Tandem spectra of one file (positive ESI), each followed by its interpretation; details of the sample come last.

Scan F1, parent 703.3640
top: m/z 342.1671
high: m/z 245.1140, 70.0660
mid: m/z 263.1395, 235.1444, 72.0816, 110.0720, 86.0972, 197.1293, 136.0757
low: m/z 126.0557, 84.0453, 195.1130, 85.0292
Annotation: Fragments with one fitting formula: 110.0720 C5H8N3+, 86.0972 C5H12N+, 72.0816 C4H10N+, 70.0660 C4H8N+. It comes off at 6.9 min.

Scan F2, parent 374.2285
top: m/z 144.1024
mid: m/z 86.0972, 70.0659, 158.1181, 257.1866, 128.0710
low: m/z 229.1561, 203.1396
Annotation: Ion formula probably C17H32N3O6+. Estimated probability 0.82. It comes off at 6.9 min.
Annotated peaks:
257.1866: C13H25N2O3+
229.1561: C11H21N2O3+
203.1396: C9H19N2O3+
158.1181: C8H16NO2+
144.1024: C7H14NO2+
128.0710: C6H10NO2+
86.0972: C5H12N+
70.0659: C4H8N+

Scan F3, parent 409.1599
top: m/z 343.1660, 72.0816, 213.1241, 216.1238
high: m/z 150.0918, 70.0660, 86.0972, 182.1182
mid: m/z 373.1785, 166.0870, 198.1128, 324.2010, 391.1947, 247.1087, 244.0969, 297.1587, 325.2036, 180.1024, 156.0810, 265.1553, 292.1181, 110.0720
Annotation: Composition C19H25N2O8+; not identified further. Another ion of the same compound would help confirm this. Estimated probability 0.92. It comes off at 6.9 min.
Annotated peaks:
297.1587: C15H23NO5+•
265.1553: C14H21N2O3+
247.1087: C13H15N2O3+
244.0969: C14H14NO3+
216.1238: C10H18NO4+
213.1241: C10H17N2O3+
198.1128: C10H16NO3+
182.1182: C10H16NO2+
180.1024: C10H14NO2+
166.0870: C9H12NO2+
156.0810: C11H10N+
150.0918: C9H12NO+
86.0972: C5H12N+
72.0816: C4H10N+
70.0660: C4H8N+

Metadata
Source given for the study: cereal vinegar sediment (food)
Instrument: Q Exactive HF-X
Method: positive mode, HSS T3, Q Exactive HF-X
Extract: 80% methanol
Material: cereal vinegar sediment
Title: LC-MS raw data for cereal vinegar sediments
